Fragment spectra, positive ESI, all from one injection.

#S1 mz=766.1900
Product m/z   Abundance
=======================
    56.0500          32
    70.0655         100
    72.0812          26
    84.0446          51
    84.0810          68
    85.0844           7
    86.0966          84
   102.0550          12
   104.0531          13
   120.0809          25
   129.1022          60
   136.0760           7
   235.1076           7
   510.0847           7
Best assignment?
Low-mass fragments fit 136.0760 C8H10NO+, 129.1022 C6H13N2O+, 120.0809 C8H10N+, 102.0550 C4H8NO2+, 86.0966 C5H12N+, 84.0810 C5H10N+, 84.0446 C4H6NO+, 72.0812 C4H10N+, 70.0655 C4H8N+, 56.0500 C3H6N+. Retention time: 250 s.

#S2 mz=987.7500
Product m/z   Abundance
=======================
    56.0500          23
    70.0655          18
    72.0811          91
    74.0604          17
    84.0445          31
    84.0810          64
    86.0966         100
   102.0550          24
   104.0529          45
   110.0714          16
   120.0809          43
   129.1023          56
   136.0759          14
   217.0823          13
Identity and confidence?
Low-mass fragments fit 136.0759 C8H10NO+, 129.1023 C6H13N2O+, 120.0809 C8H10N+, 110.0714 C5H8N3+, 102.0550 C4H8NO2+, 86.0966 C5H12N+, 84.0810 C5H10N+, 84.0445 C4H6NO+, 74.0604 C3H8NO+, 72.0811 C4H10N+, 70.0655 C4H8N+, 56.0500 C3H6N+. Retention time: 252 s.

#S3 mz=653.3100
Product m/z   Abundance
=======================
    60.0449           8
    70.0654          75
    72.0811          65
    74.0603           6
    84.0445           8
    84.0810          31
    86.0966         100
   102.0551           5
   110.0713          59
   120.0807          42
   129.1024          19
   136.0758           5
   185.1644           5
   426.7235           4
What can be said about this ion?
Low-mass fragments fit 136.0758 C8H10NO+, 129.1024 C6H13N2O+, 120.0807 C8H10N+, 110.0713 C5H8N3+, 102.0551 C4H8NO2+, 86.0966 C5H12N+, 84.0810 C5H10N+, 84.0445 C4H6NO+, 74.0603 C3H8NO+, 72.0811 C4H10N+, 70.0654 C4H8N+, 60.0449 C2H6NO+. Retention time: 271 s.

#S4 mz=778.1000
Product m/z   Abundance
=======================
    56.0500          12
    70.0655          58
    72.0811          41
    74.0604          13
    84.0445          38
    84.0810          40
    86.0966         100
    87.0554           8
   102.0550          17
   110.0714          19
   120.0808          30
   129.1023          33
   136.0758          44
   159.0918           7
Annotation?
Low-mass fragments fit 159.0918 C10H11N2+, 136.0758 C8H10NO+, 129.1023 C6H13N2O+, 120.0808 C8H10N+, 110.0714 C5H8N3+, 102.0550 C4H8NO2+, 87.0554 C3H7N2O+, 86.0966 C5H12N+, 84.0810 C5H10N+, 84.0445 C4H6NO+, 74.0604 C3H8NO+, 72.0811 C4H10N+, 70.0655 C4H8N+, 56.0500 C3H6N+. Retention time: 271 s.

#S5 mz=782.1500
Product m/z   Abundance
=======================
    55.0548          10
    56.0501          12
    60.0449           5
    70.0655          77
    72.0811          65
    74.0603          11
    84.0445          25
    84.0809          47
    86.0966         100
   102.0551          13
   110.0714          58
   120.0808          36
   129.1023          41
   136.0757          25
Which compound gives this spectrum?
Low-mass fragments fit 136.0757 C8H10NO+, 129.1023 C6H13N2O+, 120.0808 C8H10N+, 110.0714 C5H8N3+, 102.0551 C4H8NO2+, 86.0966 C5H12N+, 84.0809 C5H10N+, 84.0445 C4H6NO+, 74.0603 C3H8NO+, 72.0811 C4H10N+, 70.0655 C4H8N+, 60.0449 C2H6NO+, 56.0501 C3H6N+, 55.0548 C4H7+. Retention time: 273 s.

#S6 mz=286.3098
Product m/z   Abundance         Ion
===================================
    58.0656          55    C3H8N+
    62.0605           6   C2H8NO+
   113.0739           6
   113.1513           6
   201.9975           7
   225.1522           7
   235.8956          11
   245.2434           6
   286.3108         100 C18H40NO+ (precursor)
What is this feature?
Ion formula probably C18H40NO+. Confidence 0.50. Retention time: 408 s.

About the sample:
Organism: Mus musculus
Instrument: Q Exactive
Preparation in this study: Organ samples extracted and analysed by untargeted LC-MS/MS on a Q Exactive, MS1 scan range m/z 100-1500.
Sample: sex: female; material: brain
Dataset: ABX 3D Mouse Plates 22-28
Tags: 3DMouse
Repository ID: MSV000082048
